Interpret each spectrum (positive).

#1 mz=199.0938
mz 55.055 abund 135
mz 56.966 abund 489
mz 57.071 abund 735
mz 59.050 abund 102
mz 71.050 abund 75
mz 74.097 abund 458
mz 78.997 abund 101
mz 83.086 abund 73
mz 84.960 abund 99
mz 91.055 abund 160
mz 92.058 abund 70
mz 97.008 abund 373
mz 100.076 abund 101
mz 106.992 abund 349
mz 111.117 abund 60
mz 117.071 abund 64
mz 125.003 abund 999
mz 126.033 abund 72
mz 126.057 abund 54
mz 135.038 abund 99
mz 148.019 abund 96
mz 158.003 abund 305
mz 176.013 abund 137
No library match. No formula scored well. By mass alone: 83.086 C6H11+, 71.050 C4H7O+, 59.050 C3H7O+, 57.071 C4H9+, 55.055 C4H7+. Eluted at 373 s.

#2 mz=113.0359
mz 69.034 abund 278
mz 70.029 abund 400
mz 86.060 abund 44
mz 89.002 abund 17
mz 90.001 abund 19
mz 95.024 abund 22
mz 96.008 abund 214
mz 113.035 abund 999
[M+H]+ of C4H4N2O2; best candidate, uncertain: Uracil, O=c1cc[nH]c(=O)[nH]1. Eluted at 374 s.
Structure candidates for C4H4N2O2 [M+H]+, most likely first: Uracil, O=c1cc[nH]c(=O)[nH]1: 0.52; none of these: 0.48
Assigned peaks: 113.035: C4H5N2O2+ precursor; 96.008: C4H2NO2+ (NH3 lost); 95.024: C4H3N2O+ (H2O lost); 70.029: C3H4NO+ (HNCO lost)

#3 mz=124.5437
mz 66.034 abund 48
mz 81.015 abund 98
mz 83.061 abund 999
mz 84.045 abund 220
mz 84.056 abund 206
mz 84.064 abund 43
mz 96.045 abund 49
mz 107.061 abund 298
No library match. No formula scored well. Eluted at 376 s.

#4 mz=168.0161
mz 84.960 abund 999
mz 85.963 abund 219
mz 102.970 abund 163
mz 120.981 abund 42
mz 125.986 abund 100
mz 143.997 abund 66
Reads as inorganic or metal-containing ion. Eluted at 376 s.

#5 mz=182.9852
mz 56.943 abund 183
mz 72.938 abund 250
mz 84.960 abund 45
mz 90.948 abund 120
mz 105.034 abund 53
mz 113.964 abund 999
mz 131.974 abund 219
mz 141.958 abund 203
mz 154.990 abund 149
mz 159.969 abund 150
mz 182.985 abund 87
Reads as inorganic or metal-containing ion. Eluted at 377 s.

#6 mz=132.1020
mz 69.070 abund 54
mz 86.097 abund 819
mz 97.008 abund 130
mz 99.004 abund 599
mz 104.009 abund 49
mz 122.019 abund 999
The ion is C6H14NO2+. Some main peaks are unassigned, so the spectrum may be mixed. Eluted at 377 s.

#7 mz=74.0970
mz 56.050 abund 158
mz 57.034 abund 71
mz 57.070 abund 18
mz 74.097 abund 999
Tentative composition C4H12N+. Eluted at 377 s.

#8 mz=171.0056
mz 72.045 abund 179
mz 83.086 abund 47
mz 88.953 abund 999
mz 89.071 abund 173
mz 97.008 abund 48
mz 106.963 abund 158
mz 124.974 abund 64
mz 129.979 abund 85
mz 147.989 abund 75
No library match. No formula scored well. Eluted at 378 s.

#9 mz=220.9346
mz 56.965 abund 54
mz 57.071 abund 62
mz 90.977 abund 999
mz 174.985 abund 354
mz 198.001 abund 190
Reads as inorganic or metal-containing ion. Eluted at 379 s.

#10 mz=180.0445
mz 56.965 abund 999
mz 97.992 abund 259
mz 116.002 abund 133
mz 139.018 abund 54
Reads as calcium adduct ion (CaC6H10N3O+). Eluted at 382 s.

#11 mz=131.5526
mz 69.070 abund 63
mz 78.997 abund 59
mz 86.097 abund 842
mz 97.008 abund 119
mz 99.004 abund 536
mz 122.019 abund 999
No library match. No formula scored well. Eluted at 383 s.

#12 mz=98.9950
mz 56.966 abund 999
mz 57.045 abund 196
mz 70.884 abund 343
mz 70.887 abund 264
Reads as inorganic or metal-containing ion. Eluted at 383 s.

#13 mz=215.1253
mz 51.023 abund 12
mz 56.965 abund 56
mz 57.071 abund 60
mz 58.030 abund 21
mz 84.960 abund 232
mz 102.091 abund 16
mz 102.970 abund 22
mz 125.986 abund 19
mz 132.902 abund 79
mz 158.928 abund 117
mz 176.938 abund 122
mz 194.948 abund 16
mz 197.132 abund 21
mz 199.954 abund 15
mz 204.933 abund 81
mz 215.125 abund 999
Reads as inorganic or metal-containing ion. Eluted at 384 s.

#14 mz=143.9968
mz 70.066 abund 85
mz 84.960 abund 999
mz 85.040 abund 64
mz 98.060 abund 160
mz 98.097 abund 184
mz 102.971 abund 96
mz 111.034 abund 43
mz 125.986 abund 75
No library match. No formula scored well. Eluted at 384 s.

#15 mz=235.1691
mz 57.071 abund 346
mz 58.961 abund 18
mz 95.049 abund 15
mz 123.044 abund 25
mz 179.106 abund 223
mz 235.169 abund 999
[M+H]+ of C15H22O2; a weak lead is 3,5-Ditert-butyl-4-hydroxybenzaldehyde, CC(C)(C)c1cc(C=O)cc(C(C)(C)C)c1O or something close to it. Eluted at 384 s.
Structure candidates for C15H22O2 [M+H]+, most likely first: 3,5-Ditert-butyl-4-hydroxybenzaldehyde, CC(C)(C)c1cc(C=O)cc(C(C)(C)C)c1O: 0.46; 3,5-Di-tert-butylsalicylaldehyde, CC(C)(C)c1cc(C=O)c(O)c(C(C)(C)C)c1: 0.06; none of these: 0.48
Assigned peaks: 235.169: C15H23O2+ precursor; 179.106: C11H15O2+ (C4H8 lost); 123.044: C7H7O2+ (C8H16 lost); 95.049: C6H7O+ (C9H16O lost); 57.071: C4H9+ (C11H14O2 lost)

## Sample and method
Instrument: Q Exactive Plus
Study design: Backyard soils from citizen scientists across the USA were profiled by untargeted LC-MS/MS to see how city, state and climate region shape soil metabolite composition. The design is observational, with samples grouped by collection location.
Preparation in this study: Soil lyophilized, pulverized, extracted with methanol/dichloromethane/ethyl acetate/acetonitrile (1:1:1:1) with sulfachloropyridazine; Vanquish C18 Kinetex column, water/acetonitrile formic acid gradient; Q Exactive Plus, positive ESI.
State: MO
Setting: city: Blue Springs
Material: backyard soil
Extract: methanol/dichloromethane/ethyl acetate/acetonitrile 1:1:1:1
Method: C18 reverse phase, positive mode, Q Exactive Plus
Dataset: Universtiy of Oklahoma USA soils 2019
Accession: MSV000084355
